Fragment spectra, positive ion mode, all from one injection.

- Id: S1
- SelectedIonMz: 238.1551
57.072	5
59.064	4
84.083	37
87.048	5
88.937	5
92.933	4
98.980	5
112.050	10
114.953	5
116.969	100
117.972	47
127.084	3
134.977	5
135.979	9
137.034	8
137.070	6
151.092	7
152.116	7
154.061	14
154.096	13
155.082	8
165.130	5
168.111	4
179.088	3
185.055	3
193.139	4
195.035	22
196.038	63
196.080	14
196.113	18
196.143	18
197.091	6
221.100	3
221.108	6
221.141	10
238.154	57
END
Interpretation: Tentative composition C12H20N3O2+. Another ion of the same compound would help confirm this. Some main peaks are unassigned, so the spectrum may be mixed. Retention 0.1 min.

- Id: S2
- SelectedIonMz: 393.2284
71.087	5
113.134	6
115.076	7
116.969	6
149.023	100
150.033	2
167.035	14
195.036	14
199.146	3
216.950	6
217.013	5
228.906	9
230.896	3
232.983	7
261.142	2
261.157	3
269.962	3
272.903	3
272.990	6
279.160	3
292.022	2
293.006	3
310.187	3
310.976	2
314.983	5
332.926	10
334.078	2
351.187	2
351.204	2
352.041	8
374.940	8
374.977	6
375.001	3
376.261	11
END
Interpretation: Composition C22H33O6+; not identified further. This scan alone may not settle the call. Confidence 0.92. Retention 0.1 min.

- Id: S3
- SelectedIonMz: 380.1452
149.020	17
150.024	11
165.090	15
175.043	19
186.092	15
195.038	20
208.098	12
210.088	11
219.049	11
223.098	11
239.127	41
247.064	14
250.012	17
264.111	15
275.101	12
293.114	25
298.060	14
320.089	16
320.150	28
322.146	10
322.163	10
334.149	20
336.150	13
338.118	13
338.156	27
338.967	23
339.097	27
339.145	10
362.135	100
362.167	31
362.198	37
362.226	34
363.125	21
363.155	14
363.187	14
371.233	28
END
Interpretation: Precursor loses H2O to 362.135, C2H8NO4P to 239.127. No formula scored well. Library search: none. Retention 0.4 min.

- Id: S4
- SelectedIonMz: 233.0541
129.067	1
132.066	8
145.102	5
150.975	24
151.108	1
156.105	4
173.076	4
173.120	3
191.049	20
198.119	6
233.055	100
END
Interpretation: No formula scored well. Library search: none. Retention 0.4 min.

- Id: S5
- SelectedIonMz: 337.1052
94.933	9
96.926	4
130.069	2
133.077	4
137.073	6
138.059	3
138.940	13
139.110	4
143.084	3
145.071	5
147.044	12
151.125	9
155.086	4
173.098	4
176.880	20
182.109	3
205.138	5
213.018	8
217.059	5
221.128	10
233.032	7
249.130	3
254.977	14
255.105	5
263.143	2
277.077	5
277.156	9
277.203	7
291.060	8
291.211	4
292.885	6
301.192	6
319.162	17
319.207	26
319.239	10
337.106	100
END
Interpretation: By mass alone: 155.086 C12H11+, 133.077 C8H9N2+. No formula scored well. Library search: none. Retention 0.5 min.

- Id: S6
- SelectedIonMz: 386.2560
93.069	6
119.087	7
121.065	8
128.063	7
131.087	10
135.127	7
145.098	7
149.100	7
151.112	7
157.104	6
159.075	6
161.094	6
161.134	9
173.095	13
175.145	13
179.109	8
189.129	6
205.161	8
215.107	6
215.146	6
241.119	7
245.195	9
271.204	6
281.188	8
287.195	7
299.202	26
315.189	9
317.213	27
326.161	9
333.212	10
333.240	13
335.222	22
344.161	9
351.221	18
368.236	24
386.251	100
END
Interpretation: Precursor loses H2O + NH3 to 351.221. By mass alone: 161.134 C12H17+, 131.087 C10H11+, 121.065 C8H9O+, 93.069 C7H9+. No formula scored well. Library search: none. Retention 0.5 min.

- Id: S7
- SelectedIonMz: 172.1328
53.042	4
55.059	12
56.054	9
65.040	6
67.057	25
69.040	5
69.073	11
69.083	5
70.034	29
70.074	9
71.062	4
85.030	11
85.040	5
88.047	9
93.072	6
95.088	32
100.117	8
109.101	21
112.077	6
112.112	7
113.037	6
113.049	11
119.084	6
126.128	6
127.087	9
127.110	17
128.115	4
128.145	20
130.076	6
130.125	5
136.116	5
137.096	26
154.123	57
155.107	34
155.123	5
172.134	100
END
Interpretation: Precursor loses NH3 to 155.107, H2O to 154.123, H2O + NH3 to 137.096, C2H4O2 to 112.112. [M+H]+ of C9H17NO2; best candidate, uncertain: gabapentin, NCC1(CC(=O)O)CCCCC1. Retention 0.5 min.

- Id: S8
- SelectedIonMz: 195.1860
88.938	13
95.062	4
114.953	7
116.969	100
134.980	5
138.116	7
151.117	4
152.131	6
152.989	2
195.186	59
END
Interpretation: Tentative composition C12H23N2+. The call may need more than this one scan. Some main peaks are unassigned, so the spectrum may be mixed. Retention 0.6 min.

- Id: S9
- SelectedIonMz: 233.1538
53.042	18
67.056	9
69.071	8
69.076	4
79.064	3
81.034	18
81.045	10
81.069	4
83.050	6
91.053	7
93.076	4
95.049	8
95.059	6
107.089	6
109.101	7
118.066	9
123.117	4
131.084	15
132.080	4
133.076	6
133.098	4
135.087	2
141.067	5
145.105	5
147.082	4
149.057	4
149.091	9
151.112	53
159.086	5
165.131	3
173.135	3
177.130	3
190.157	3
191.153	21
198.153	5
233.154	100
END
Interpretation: Composition C15H21O2+; not identified further. Retention 0.6 min.

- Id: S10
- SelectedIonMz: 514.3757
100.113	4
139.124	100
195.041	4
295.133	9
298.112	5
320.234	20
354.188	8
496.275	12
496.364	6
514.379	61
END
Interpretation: By mass alone: 139.124 C8H15N2+. Tentative formulas, best first: C29H48N5O3+ 0.14. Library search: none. Retention 0.7 min.

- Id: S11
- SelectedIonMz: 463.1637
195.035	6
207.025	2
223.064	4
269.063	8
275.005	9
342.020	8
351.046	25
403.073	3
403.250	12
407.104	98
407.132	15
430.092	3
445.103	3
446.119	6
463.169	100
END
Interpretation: Precursor loses C4H8 to 407.104. Tentative formulas, best first: C17H33N2NaO7PS+ 0.23. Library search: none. Retention 0.8 min.

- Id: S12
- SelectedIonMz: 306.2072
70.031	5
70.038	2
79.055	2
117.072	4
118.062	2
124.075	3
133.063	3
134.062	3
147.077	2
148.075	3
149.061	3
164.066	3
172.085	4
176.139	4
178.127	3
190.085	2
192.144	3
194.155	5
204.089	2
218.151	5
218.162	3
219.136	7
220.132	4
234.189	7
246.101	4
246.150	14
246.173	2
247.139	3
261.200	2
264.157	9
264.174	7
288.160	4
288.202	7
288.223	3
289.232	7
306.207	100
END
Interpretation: Composition C18H28NO3+; not identified further. Retention 0.8 min.

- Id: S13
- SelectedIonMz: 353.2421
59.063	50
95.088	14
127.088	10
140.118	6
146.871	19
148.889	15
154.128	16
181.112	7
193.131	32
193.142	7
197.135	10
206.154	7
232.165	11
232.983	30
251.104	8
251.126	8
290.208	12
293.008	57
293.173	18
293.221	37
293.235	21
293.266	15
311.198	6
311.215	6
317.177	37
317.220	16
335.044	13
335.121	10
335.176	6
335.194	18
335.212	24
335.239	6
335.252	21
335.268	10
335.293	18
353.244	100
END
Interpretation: Precursor loses C2H4O2 to 293.221. By mass alone: 140.118 C7H14N3+. No formula scored well. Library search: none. Retention 0.8 min.

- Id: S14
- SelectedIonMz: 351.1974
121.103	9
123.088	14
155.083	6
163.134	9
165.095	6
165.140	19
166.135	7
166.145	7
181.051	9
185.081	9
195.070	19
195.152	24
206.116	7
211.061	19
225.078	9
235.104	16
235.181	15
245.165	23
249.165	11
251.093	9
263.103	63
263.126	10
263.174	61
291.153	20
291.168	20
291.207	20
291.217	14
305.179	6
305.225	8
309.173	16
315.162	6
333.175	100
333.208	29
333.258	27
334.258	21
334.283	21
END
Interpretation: By mass alone: 165.140 C10H17N2+, 163.134 C8H19O3+. No formula scored well. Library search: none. Retention 0.9 min.

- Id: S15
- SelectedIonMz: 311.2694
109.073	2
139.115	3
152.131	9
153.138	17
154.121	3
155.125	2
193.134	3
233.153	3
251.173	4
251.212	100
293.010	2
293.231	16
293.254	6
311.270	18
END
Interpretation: C18H35N2O2+; most likely C18H34N2O2 as [M+H]+. No structure assigned. Confidence 0.82. Retention 0.9 min.

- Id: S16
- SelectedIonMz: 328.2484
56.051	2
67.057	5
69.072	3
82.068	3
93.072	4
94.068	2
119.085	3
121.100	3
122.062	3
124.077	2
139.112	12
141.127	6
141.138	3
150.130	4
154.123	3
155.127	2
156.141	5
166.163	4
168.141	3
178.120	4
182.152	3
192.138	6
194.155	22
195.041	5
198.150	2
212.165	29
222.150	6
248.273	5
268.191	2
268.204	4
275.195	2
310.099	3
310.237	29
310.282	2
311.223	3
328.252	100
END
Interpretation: Precursor loses NH3 to 311.223. By mass alone: 154.123 C9H16NO+, 124.077 C7H10NO+, 119.085 C9H11+. Tentative formulas, best first: C18H34NO4+ 0.94. Top candidate: [M+H]+ of C18H33NO4. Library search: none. Retention 0.9 min.

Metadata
Organism listed for the study: Homo sapiens/Rattus norvegicus
Method: QTOF positive mode
Title: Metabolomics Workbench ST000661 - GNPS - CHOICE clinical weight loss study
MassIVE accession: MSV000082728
